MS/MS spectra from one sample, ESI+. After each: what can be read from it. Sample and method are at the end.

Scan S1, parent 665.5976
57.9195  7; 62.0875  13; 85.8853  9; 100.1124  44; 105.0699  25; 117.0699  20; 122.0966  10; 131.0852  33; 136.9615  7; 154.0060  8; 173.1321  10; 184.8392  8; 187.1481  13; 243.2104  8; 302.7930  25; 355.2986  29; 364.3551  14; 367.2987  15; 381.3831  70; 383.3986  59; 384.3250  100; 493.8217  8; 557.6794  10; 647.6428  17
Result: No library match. Formula: undetermined. Eluted at 16.6 min. Collision energy 30.

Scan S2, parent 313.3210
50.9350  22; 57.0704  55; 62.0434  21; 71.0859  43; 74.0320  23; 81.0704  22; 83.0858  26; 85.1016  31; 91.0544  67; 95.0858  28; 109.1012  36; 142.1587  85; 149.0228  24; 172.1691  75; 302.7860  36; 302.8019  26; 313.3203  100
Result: Tentative composition C19H41N2O+. The call may need more than this one scan. The spectrum may be mixed. Eluted at 16.6 min. Collision energy 30.
Possible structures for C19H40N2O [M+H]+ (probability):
- CCCCCCCCNCCC(=O)NCCCCCCCC (in silico): 11%
- none of these: 89%
Peak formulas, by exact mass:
- 57.0704 C4H9+
- 71.0859 C5H11+
- 81.0704 C6H9+
- 83.0858 C6H11+
- 85.1016 C6H13+
- 91.0544 C7H7+
- 95.0858 C7H11+
- 109.1012 C8H13+
- 142.1587 C9H20N+ (loss of C10H21NO)
- 172.1691 C10H22NO+ (loss of C9H19N)
- 313.3203 C19H41N2O+ precursor

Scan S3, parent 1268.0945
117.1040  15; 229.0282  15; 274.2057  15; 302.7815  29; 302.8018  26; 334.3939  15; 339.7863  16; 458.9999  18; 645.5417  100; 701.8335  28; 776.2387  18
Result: Tentative composition C78H148NaO10+. Another ion of the same compound would help confirm this. Some main peaks are unassigned, so the spectrum may be mixed. Eluted at 16.6 min. Collision energy 30.

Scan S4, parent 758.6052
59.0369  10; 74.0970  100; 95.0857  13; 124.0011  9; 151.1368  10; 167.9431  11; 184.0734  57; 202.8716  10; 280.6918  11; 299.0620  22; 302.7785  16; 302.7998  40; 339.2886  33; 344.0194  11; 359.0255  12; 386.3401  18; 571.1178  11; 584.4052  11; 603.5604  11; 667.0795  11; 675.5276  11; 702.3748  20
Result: Tentative composition C43H85NO7P+. The call may need more than this one scan. The spectrum may be mixed. Eluted at 16.6 min. Collision energy 30.

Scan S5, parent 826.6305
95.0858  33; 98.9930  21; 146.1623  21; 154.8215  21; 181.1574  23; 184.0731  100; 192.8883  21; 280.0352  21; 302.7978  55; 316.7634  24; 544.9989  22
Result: Tentative composition C47H89NO8P+. Some main peaks are unassigned, so the spectrum may be mixed. Eluted at 16.6 min. Collision energy 30.

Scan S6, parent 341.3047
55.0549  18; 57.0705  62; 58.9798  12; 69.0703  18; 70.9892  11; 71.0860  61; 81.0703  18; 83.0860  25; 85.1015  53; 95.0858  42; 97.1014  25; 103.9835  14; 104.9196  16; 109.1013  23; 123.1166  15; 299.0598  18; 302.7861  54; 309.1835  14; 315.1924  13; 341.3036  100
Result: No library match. Formula: undetermined. Eluted at 16.6 min. Collision energy 30.

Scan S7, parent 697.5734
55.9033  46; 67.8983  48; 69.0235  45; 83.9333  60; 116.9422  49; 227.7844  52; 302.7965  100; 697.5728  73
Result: Reads as inorganic or metal-containing ion. Eluted at 16.6 min. Collision energy 30.

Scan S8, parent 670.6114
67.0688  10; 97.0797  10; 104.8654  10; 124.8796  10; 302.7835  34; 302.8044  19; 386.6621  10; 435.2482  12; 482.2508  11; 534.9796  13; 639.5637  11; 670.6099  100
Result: Composition C42H81NNaO3+; not identified further. Another ion of the same compound would help confirm this. Eluted at 16.6 min. Collision energy 30.

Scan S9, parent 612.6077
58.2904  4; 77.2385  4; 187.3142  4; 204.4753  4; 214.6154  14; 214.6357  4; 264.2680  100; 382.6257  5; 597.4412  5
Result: Tentative composition C42H78NO+. Another ion of the same compound would help confirm this. Eluted at 16.7 min. Collision energy 30.

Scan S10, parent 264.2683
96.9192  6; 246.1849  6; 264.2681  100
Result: Tentative composition C18H34N+. May be an in-source fragment. Eluted at 16.7 min. Collision energy 30.

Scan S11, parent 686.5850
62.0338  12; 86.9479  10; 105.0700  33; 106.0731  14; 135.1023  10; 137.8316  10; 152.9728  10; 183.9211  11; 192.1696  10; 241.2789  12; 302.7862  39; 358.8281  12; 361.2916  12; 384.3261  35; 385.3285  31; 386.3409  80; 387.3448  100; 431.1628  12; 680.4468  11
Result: Tentative composition C42H81KNO3+. Another ion of the same compound would help confirm this. The spectrum may be mixed. Eluted at 16.7 min. Collision energy 30.

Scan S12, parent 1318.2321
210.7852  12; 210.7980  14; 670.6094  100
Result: Composition C84H162N2NaO6+; not identified further. Another ion of the same compound would help confirm this. Some main peaks are unassigned, so the spectrum may be mixed. Eluted at 16.7 min. Collision energy 30.

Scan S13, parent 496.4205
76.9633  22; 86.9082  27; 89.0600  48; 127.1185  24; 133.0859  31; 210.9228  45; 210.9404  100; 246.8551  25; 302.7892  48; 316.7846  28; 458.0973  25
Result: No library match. Formula: undetermined. Eluted at 16.7 min. Collision energy 30.

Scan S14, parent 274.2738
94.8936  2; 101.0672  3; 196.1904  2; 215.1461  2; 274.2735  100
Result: Tentative composition C16H36NO2+. This scan alone may not settle the call. Eluted at 16.7 min. Collision energy 30.

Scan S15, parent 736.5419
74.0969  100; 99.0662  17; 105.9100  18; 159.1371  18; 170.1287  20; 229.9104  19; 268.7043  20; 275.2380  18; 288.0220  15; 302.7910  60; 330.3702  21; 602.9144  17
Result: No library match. Formula: undetermined. Eluted at 16.7 min. Collision energy 30.

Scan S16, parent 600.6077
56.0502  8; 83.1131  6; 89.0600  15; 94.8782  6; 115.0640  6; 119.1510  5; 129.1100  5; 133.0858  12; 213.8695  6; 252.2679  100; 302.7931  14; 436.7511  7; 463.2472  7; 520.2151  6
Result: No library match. Formula: undetermined. Eluted at 16.7 min. Collision energy 30.

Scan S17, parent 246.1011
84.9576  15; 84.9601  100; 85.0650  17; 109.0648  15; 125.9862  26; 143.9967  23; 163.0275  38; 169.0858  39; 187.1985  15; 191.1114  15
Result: Likely calcium adduct ion: CaC9H20NO4+. This scan alone may not settle the call. The spectrum may be mixed. Eluted at 16.7 min. Collision energy 30.

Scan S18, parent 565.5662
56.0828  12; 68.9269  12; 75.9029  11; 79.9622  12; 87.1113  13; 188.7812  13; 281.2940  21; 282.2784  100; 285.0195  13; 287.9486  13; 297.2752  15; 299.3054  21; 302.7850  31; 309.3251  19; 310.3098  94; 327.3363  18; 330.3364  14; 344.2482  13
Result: Ion C36H73N2O2+, likely [M+H]+ of C36H72N2O2; structure open. Eluted at 16.7 min. Collision energy 30.

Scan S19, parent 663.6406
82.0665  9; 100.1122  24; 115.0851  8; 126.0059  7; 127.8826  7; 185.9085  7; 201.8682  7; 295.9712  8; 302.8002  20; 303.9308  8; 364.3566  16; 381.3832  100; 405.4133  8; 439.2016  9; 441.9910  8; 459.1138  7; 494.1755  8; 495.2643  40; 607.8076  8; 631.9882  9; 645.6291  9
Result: Tentative composition C42H83N2O3+. Another ion of the same compound would help confirm this. The spectrum may be mixed. Eluted at 16.7 min. Collision energy 30.

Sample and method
Instrument: Thermo Q Exactive HF-X Orbitrap
Study design: Hep3B liver cells expressing wild type or I148M mutant PNPLA3 were grown with or without oleic acid to study effects on the cellular lipidome. The design crosses genotype with oleic acid supplementation, with three biological replicates and technical injections each.
This injection: run type: pooled QC; method: data-dependent MS2, positive mode; material: Hep3B Cells; chromatography: Reversed phase; Thermo Accucore C30 (150 x 2.1mm,2.6um)
Study: Hep3B PNPLA3 wild type and PNPLA3(I148M) lipidomics
Repository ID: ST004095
